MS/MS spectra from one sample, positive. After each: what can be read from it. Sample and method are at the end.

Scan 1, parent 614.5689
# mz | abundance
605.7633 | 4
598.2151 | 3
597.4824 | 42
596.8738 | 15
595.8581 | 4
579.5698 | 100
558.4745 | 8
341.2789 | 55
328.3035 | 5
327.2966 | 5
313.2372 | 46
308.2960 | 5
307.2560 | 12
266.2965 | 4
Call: Ion formula probably C37H76NO5+. This scan alone may not settle the call. Retention 57.2 min.

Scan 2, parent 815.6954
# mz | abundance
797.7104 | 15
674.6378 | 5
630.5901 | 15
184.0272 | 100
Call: Tentatively the lipid SM 42:1;O2 (C47H95N2O6P, [M+H]+). This scan alone may not settle the call. Confidence 0.58. Retention 57.5 min.
Annotated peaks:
  630.5901 = C38H81NO3P+
  184.0272 = C8H9O3P+•

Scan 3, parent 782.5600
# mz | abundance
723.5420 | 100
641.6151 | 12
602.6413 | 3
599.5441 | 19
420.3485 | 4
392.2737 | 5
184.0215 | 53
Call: Ion formula probably C42H82NNaO8P+. This scan alone may not settle the call. Much of the strong signal is not assigned to this ion. Retention 58.9 min.

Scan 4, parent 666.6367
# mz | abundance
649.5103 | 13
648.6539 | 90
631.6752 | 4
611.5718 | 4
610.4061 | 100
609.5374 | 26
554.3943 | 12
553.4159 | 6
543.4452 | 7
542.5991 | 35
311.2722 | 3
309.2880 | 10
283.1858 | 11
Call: Ion formula probably C42H84NO4+. Much of the strong signal is not assigned to this ion. Retention 59.4 min.

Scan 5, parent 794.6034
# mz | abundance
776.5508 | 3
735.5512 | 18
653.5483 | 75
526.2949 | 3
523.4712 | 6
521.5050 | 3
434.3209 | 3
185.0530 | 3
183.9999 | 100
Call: Ion formula probably C46H85NO7P+. This scan alone may not settle the call. Confidence 0.72. Retention 57.4 min.
Annotated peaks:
  735.5512 = C43H78NO6P+•
  523.4712 = C33H63O4+
  183.9999 = C3H7NO6P+

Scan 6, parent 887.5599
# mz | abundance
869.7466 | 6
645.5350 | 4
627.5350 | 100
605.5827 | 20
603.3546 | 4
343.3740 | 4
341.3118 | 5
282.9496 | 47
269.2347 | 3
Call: Probably PI 38:4, C47H83O13P, as [M+H]+. This scan alone may not settle the call. Confidence 0.71. Retention 57.6 min.
Annotated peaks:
  627.5350 = C41H71O4+
  605.5827 = C40H77O3+

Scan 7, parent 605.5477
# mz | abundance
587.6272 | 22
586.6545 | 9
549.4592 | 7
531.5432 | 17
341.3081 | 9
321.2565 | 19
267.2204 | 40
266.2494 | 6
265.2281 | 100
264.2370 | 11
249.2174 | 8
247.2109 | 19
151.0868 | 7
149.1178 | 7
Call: Ion formula C39H73O4+; adduct and structure open. This scan alone may not settle the call. Retention 58.9 min.

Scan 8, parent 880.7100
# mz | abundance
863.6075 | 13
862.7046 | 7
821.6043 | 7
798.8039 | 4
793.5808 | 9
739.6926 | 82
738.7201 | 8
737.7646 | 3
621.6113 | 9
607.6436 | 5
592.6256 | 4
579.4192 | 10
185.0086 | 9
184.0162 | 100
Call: Ion formula probably C52H99NO7P+. Retention 58.5 min.

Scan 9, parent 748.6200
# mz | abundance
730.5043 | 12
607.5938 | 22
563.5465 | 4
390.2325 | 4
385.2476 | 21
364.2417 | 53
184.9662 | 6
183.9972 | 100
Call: Ion formula probably C42H87NO7P+. This scan alone may not settle the call. Much of the strong signal is not assigned to this ion. Retention 59.5 min.

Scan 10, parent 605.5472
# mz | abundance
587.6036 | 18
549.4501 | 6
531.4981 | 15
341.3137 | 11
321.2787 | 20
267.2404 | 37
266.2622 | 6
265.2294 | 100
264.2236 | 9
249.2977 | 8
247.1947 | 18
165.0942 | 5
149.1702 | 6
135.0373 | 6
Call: Ion formula C39H73O4+; adduct and structure open. This scan alone may not settle the call. Retention 57.7 min.

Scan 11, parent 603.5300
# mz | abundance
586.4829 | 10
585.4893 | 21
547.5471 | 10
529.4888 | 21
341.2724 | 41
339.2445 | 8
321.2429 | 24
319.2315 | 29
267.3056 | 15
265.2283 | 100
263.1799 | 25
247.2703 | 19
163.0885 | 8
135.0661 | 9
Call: Ion formula C39H71O4+; adduct and structure open. This scan alone may not settle the call. Retention 58.0 min.

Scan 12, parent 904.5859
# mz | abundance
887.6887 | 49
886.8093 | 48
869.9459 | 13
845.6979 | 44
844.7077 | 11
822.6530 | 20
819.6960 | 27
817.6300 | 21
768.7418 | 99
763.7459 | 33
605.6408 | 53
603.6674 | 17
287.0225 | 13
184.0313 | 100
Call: Ion formula probably C47H87NO13P+. Retention 59.6 min.

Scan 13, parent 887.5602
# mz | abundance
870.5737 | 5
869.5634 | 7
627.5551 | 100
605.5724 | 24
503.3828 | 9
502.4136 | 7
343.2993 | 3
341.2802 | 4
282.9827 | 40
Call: Ion formula probably C45H85NaO13P+. This scan alone may not settle the call. Confidence 0.64. Retention 58.7 min.
Annotated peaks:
  627.5551 = C38H75O6+
  341.2802 = C22H38NaO+

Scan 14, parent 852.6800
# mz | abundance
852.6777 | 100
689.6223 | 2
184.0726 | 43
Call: Likely formula C50H94NO7P ([M+H]+, ion C50H95NO7P+). This scan alone may not settle the call. Confidence 0.77. Retention 57.2 min.
Annotated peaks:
  852.6777 = C50H95NO7P+ (precursor)
  184.0726 = C5H15NO4P+

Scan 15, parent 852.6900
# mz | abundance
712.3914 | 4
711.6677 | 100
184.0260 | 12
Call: Tentatively the lipid HexCer 42:0;O3 (C48H95NO9, [M+Na]+). Another ion of the same compound would help confirm this. Confidence 0.60. Retention 58.2 min.

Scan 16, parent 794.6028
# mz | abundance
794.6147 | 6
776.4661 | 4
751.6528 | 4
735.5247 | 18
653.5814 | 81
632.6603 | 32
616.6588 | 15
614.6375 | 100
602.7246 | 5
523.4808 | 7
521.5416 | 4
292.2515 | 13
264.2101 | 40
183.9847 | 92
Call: Ion formula C46H85NO7P+; adduct and structure open. This scan alone may not settle the call. Retention 58.5 min.

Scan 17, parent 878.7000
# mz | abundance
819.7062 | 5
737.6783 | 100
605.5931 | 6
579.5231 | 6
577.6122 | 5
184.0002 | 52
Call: Ion formula probably C52H97NO7P+. This scan alone may not settle the call. Confidence 0.52. Retention 58.9 min.
Annotated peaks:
  737.6783 = C50H89O3+
  184.0002 = C3H7NO6P+

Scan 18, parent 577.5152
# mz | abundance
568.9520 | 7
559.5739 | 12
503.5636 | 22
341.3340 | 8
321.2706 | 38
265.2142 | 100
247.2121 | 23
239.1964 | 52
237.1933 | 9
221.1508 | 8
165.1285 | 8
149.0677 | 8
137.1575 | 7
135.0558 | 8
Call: Ion formula probably C37H69O4+. This scan alone may not settle the call. Retention 58.0 min.

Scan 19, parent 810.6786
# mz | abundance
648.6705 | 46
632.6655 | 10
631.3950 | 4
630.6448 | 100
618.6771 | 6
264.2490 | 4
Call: Ion formula C48H92NO8+; adduct and structure open. This scan alone may not settle the call. Retention 57.2 min.

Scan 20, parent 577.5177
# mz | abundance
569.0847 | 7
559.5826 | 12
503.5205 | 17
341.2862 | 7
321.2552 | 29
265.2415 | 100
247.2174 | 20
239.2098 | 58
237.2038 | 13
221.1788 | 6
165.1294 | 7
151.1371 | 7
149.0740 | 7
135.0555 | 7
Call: Ion formula C37H69O4+; adduct and structure open. This scan alone may not settle the call. Much of the strong signal is not assigned to this ion. Retention 59.0 min.

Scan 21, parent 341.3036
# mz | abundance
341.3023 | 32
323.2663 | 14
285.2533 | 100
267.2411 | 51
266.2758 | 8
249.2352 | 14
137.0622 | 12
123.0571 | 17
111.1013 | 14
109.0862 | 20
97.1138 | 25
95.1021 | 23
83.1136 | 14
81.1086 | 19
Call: Ion formula probably C21H41O3+. This scan alone may not settle the call. Much of the strong signal is not assigned to this ion. Retention 57.4 min.

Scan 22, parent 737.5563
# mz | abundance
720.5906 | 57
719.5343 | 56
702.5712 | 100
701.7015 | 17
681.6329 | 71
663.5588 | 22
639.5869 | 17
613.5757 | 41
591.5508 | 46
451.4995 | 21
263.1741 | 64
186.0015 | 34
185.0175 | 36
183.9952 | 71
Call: Ion formula probably C42H78N2O6P+. This scan alone may not settle the call. Retention 58.7 min.

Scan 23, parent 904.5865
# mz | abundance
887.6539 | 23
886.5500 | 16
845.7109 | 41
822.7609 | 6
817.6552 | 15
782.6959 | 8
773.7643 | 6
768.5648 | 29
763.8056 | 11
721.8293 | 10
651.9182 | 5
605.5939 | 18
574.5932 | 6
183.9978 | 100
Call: Ion formula probably C47H87NO13P+. This scan alone may not settle the call. Much of the strong signal is not assigned to this ion. Retention 58.6 min.

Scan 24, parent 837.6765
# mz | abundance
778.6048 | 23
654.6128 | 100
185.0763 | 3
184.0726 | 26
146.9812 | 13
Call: Probably SM 42:1;O2, C47H95N2O6P, as [M+Na]+. Confidence 0.81. Retention 58.0 min.
Annotated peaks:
  778.6048 = C44H86NNaO6P+
  654.6128 = C42H81NNaO2+
  146.9812 = C2H5NaO4P+

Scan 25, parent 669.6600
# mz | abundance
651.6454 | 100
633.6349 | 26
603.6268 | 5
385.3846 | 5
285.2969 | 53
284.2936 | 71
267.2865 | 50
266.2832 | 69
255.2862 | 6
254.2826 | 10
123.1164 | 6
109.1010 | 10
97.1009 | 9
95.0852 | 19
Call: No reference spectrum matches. Formula: undetermined. Small ions: 123.1164 C9H15+, 109.1010 C8H13+, 97.1009 C7H13+, 95.0852 C7H11+. Retention 58.2 min.

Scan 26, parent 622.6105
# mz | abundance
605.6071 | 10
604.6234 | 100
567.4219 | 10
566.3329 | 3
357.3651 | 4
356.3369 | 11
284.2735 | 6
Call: Ion formula C40H80NO3+; adduct and structure open. This scan alone may not settle the call. Retention 58.2 min.

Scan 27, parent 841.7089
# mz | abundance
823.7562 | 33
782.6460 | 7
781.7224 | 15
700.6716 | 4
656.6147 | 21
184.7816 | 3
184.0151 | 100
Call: Tentatively the lipid SM 44:2;O2 (C49H97N2O6P, [M+H]+). This scan alone may not settle the call. Confidence 0.61. Retention 58.1 min.
Annotated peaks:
  700.6716 = C43H91NO3P+
  184.0151 = C7H7NO3P+

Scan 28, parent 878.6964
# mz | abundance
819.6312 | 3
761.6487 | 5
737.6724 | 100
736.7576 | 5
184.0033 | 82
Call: Ion formula probably C52H97NO7P+. This scan alone may not settle the call. Confidence 0.70. Retention 57.8 min.

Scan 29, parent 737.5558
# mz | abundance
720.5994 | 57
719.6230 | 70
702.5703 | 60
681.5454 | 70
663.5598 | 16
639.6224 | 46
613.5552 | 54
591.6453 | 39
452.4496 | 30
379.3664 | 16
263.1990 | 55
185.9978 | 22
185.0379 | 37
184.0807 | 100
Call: Ion formula probably C42H78N2O6P+. This scan alone may not settle the call. Retention 57.3 min.

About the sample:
Species: Homo sapiens
Acquired on: LTQ Orbitrap Velos
Preparation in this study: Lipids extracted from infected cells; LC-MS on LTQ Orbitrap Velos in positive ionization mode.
Sample metadata: material: cells; method: lipidomics, positive ionization, LTQ Orbitrap Velos; strain: 2B4; time: 24 h post-infection; treatment: mock infection; dose: MOI 5
Title: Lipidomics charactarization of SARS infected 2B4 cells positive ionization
Tags: proteomics
